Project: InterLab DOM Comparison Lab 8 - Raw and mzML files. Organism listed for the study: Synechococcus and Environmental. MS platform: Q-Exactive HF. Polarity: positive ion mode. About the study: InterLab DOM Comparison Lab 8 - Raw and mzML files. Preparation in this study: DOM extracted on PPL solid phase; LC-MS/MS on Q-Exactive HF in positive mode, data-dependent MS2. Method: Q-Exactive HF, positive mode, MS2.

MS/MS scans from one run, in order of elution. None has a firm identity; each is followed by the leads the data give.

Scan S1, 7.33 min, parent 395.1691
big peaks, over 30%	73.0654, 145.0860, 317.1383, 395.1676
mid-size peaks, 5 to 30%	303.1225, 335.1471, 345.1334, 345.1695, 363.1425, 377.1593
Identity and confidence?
Precursor loses H2O to 377.1593. By mass alone: 145.0860 C7H13O3+.

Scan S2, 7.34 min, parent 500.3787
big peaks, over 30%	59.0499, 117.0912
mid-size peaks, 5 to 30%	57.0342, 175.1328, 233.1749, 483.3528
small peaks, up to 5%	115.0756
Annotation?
Likely PPG (8), CC(O)COC(C)COC(C)COC(C)COC(C)COC(C)COC(C)COC(C)CO (C24H50O9, [M+NH4]+).
Ranked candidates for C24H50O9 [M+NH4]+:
- 0.71 PPG (8), CC(O)COC(C)COC(C)COC(C)COC(C)COC(C)COC(C)COC(C)CO
- 0.06 CC(O)COC(C)COC(C)COC(C)COCC(C)OCC(C)OCC(C)OCC(C)O
- 0.23 other
Annotated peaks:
- 483.3528 C24H51O9+ (NH3 lost)
- 233.1749 C12H25O4+
- 175.1328 C9H19O3+
- 117.0912 C6H13O2+
- 115.0756 C6H11O2+
- 59.0499 C3H7O+
- 57.0342 C3H5O+

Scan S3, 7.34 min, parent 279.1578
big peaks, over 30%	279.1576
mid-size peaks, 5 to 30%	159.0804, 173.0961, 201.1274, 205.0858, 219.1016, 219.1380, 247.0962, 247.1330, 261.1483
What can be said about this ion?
Precursor loses H2O to 261.1483, CH4O to 247.1330, C2H4O2 to 219.1380. By mass alone: 159.0804 C11H11O+.

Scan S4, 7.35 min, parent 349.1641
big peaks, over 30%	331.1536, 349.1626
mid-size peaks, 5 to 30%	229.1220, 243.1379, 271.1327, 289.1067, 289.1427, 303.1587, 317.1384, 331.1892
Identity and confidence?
Precursor loses H2O to 331.1536, CH4O to 317.1384, CH2O2 to 303.1587, C2H4O2 to 289.1427.

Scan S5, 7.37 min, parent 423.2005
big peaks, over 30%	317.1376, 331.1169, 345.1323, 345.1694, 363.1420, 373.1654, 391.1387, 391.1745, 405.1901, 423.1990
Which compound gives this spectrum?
Best ion formula, uncertain: C22H31O8+.

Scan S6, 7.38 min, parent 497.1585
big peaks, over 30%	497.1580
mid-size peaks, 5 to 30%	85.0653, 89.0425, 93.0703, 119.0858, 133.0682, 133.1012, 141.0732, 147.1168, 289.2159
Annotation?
Ranked ion formulas (unconfirmed): C22H29N2O9S+ (score 0.54, explains 92%). Top candidate: [M+H]+ of C22H28N2O9S. If C22H29N2O9S+: peaks explained: 289.2159 C19H29O2+, 147.1168 C11H15+, 141.0732 C8H13S+, 133.1012 C10H13+, 133.0682 C6H13OS+, 119.0858 C9H11+, 93.0703 C7H9+, 89.0425 C4H9S+, 85.0653 C5H9O+.

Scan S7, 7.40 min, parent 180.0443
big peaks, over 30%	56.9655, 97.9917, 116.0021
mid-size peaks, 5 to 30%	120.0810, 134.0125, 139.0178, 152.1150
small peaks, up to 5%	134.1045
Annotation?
Reads as calcium adduct ion (CaC6H10N3O+).

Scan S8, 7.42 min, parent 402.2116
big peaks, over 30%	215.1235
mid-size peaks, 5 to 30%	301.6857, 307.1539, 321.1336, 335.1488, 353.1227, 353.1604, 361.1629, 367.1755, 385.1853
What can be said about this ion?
Precursor loses H2O + NH3 to 367.1755.

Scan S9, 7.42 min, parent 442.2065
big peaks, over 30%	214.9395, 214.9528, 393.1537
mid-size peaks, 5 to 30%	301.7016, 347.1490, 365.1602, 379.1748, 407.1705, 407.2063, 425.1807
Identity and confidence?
C21H32NO9+; most likely C21H28O9 as [M+NH4]+. No structure assigned.

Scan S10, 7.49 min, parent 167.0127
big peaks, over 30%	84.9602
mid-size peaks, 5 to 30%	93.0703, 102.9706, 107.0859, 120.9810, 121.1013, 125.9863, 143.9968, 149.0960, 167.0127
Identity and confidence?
Likely inorganic or metal-containing ion.

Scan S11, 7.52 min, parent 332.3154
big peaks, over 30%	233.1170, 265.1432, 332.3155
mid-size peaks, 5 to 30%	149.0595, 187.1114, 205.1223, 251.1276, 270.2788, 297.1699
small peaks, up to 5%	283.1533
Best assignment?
Best ion formula, uncertain: C19H42NO3+. A better scan would help confirm this. Much of the strong signal is not assigned to this ion.

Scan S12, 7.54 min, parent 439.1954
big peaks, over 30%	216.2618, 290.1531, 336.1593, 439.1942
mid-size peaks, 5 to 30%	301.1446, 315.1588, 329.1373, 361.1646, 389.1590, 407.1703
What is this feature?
Precursor loses CH4O to 407.1703.

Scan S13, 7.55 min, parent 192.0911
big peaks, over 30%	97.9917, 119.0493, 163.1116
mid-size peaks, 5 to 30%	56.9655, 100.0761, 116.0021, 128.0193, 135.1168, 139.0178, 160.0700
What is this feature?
By mass alone: 100.0761 C5H10NO+.

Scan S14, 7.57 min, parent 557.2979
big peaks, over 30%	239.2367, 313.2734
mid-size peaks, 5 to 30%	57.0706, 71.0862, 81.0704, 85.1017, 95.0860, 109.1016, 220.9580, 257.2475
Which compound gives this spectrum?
Probably SQMG 16:0, C25H48O11S, as [M+H]+.
Annotated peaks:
- 313.2734 C19H37O3+
- 257.2475 C16H33O2+
- 239.2367 C16H31O+
- 109.1016 C8H13+
- 95.0860 C7H11+
- 85.1017 C6H13+
- 81.0704 C6H9+
- 71.0862 C5H11+
- 57.0706 C4H9+

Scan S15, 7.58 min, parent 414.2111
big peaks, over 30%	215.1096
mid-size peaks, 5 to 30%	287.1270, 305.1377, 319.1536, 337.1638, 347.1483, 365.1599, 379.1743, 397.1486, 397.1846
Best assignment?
C20H32NO8+; most likely C20H28O8 as [M+NH4]+. No structure assigned.

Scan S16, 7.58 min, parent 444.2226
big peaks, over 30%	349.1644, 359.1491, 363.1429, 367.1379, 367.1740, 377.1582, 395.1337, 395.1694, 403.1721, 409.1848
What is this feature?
Ion formula C21H34NO9+; adduct and structure open.

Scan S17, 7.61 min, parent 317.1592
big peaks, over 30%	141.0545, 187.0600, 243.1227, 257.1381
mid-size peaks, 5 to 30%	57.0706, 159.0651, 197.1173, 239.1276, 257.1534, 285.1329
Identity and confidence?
C15H25O7+; most likely C15H24O7 as [M+H]+. No structure assigned.
Annotated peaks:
- 285.1329 C14H21O6+ (CH4O lost)
- 257.1381 C13H21O5+ (C2H4O2 lost)
- 243.1227 C12H19O5+ (C3H6O2 lost)
- 239.1276 C13H19O4+ (C2H6O3 lost)
- 197.1173 C11H17O3+ (C4H8O4 lost)
- 187.0600 C8H11O5+ (C7H14O2 lost)
- 159.0651 C7H11O4+ (C8H14O3 lost)
- 141.0545 C7H9O3+ (C8H16O4 lost)
- 57.0706 C4H9+

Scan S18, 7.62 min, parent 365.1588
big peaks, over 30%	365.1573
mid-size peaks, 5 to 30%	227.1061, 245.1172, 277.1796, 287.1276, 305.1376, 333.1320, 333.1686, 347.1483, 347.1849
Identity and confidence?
Precursor loses H2O to 347.1483, C2H4O2 to 305.1376.

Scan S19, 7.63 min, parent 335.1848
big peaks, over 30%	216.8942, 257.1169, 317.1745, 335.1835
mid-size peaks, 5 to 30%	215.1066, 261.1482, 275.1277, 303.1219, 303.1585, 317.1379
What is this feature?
Precursor loses H2O to 317.1745, CH4O to 303.1585.

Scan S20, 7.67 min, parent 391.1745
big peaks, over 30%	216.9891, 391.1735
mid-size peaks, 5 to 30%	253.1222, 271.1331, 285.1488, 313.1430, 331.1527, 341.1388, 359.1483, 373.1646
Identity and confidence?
C21H27O7+; most likely C21H26O7 as [M+H]+. No structure assigned.
Ranked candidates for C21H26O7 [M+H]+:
- 0.08 COC1=CC(O)C2CC3OC(=O)CC4C(C)=C(OC)C(=O)C(C2(C)C1=O)C34C
- 0.06 Salvinorin B, COC(=O)C1CC(O)C(=O)C2C1(C)CCC1C(=O)OC(c3ccoc3)CC12C
- 0.86 other
Annotated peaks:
- 391.1735 precursor
- 373.1646 C21H25O6+ (H2O lost)
- 341.1388 C20H21O5+ (CH6O2 lost)
- 313.1430 C19H21O4+ (C2H6O3 lost)
- 285.1488 C18H21O3+ (C3H6O4 lost)
- 271.1331 C17H19O3+ (C4H8O4 lost)
- 253.1222 C17H17O2+ (C4H10O5 lost)

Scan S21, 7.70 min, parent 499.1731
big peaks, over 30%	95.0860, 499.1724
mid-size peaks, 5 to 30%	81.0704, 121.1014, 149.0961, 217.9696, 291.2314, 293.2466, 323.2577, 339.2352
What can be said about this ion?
By mass alone: 149.0961 C10H13O+, 121.1014 C9H13+, 95.0860 C7H11+, 81.0704 C6H9+.

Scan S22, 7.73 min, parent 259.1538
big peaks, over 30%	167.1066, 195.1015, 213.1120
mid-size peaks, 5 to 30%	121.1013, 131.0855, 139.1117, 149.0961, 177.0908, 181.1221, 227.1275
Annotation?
Tentatively dimethyl 4-oxoundecanedioate, COC(=O)CCCCCCC(=O)CCC(=O)OC or a related isomer (C13H22O5, [M+H]+).
Ranked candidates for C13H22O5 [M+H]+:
- 0.14 dimethyl 4-oxoundecanedioate, COC(=O)CCCCCCC(=O)CCC(=O)OC
- 0.86 other
Annotated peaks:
- 227.1275 C12H19O4+ (CH4O lost)
- 213.1120 C11H17O4+ (C2H6O lost)
- 195.1015 C11H15O3+ (C2H8O2 lost)
- 181.1221 C11H17O2+ (C2H6O3 lost)
- 177.0908 C11H13O2+ (C2H10O3 lost)
- 167.1066 C10H15O2+ (C3H8O3 lost)
- 149.0961 C10H13O+ (C3H10O4 lost)
- 139.1117 C9H15O+ (C4H8O4 lost)
- 131.0855 C10H11+ (C3H12O5 lost)
- 121.1013 C9H13+ (C4H10O5 lost)

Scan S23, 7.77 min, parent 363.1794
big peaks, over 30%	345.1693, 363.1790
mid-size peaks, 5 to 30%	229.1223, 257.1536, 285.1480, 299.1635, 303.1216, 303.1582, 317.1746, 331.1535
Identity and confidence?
C20H27O6+; most likely C20H26O6 as [M+H]+. No structure assigned.
Annotated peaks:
- 363.1790 precursor
- 345.1693 C20H25O5+ (H2O lost)
- 317.1746 C19H25O4+ (CH2O2 lost)
- 257.1536 C17H21O2+ (C3H6O4 lost)
- 229.1223 C15H17O2+ (C5H10O4 lost)

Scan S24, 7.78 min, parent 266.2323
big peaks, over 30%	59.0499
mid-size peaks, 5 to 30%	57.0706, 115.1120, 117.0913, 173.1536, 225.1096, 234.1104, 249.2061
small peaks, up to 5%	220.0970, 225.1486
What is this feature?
Tentatively 3-[3-(3-butoxypropoxy)propoxy]propan-1-ol, CCCCOCCCOCCCOCCCO or a related isomer (C13H28O4, [M+NH4]+). Likely class: Organooxygen compounds.
Ranked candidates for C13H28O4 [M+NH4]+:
- 0.19 3-[3-(3-butoxypropoxy)propoxy]propan-1-ol, CCCCOCCCOCCCOCCCO
- 0.06 Tri(propylene glycol) butyl ether, CCCCOCC(C)OCC(C)OCC(C)O
- 0.75 other
Annotated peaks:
- 249.2061 C13H29O4+ (NH3 lost)
- 173.1536 C10H21O2+ (C3H11NO2 lost)
- 117.0913 C6H13O2+ (C7H19NO2 lost)
- 115.1120 C7H15O+ (C6H17NO3 lost)
- 59.0499 C3H7O+
- 57.0706 C4H9+

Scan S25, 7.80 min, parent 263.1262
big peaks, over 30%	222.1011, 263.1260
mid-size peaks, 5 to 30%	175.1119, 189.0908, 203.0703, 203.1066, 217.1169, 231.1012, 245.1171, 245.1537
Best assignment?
Precursor loses H2O to 245.1171, CH4O to 231.1012, C2H4O2 to 203.1066.

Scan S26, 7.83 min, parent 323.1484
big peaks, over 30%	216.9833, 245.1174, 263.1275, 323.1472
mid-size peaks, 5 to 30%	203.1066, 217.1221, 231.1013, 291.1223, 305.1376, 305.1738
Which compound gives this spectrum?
Precursor loses H2O to 305.1376, CH4O to 291.1223, C2H4O2 to 263.1275.

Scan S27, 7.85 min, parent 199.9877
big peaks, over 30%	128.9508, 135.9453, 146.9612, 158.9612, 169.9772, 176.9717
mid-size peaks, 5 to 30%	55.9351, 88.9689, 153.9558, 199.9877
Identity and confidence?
Likely inorganic or metal-containing ion.

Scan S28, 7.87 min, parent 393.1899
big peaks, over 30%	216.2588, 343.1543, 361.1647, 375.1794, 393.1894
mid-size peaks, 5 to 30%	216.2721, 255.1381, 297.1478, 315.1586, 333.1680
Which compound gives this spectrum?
C21H29O7+; most likely C21H28O7 as [M+H]+. No structure assigned.
Annotated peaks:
- 393.1894 precursor
- 361.1647 C20H25O6+ (CH4O lost)
- 343.1543 C20H23O5+ (CH6O2 lost)
- 315.1586 C19H23O4+ (C2H6O3 lost)
- 255.1381 C17H19O2+ (C4H10O5 lost)

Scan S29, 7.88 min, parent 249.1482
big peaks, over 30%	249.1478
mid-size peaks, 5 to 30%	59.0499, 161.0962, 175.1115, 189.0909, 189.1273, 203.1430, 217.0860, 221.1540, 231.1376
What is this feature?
C15H21O3+; most likely C15H20O3 as [M+H]+. No structure assigned.
Annotated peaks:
- 249.1478 precursor
- 231.1376 C15H19O2+ (H2O lost)
- 221.1540 C14H21O2+ (CO lost)
- 203.1430 C14H19O+ (CH2O2 lost)
- 189.1273 C13H17O+ (C2H4O2 lost)
- 189.0909 C12H13O2+ (C3H8O lost)
- 175.1115 C12H15O+ (C3H6O2 lost)
- 161.0962 C11H13O+ (C4H8O2 lost)
- 59.0499 C3H7O+ (C12H14O2 lost)

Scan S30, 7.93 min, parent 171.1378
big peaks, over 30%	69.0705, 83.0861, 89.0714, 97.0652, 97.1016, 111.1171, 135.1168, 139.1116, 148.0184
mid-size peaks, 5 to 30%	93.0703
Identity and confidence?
C10H19O2+; most likely C10H18O2 as [M+H]+. No structure assigned.
Annotated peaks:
- 139.1116 C9H15O+ (CH4O lost)
- 135.1168 C10H15+ (2 H2O lost)
- 111.1171 C8H15+ (C2H4O2 lost)
- 97.1016 C7H13+ (C3H6O2 lost)
- 97.0652 C6H9O+ (C4H10O lost)
- 93.0703 C7H9+ (C3H10O2 lost)
- 83.0861 C6H11+ (C4H8O2 lost)
- 69.0705 C5H9+ (C5H10O2 lost)

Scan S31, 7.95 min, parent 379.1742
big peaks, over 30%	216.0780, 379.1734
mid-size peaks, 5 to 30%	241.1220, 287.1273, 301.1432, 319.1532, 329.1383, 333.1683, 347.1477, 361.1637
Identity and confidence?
Precursor loses H2O to 361.1637, C2H4O2 to 319.1532.

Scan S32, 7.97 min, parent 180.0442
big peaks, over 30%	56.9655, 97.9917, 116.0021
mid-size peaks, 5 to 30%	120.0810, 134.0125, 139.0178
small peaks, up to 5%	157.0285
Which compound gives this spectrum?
Reads as calcium adduct ion (CaC6H10N3O+).

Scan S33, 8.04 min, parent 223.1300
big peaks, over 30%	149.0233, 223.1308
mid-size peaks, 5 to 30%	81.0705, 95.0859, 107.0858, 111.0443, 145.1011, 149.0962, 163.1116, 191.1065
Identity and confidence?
Ion formula C11H20NaO3+; adduct and structure open. Another ion of the same compound would help confirm this. Much of the strong signal is not assigned to this ion.

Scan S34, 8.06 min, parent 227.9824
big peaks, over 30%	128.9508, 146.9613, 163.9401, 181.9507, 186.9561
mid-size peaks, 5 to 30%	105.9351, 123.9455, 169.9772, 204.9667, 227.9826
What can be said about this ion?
Likely inorganic or metal-containing ion.
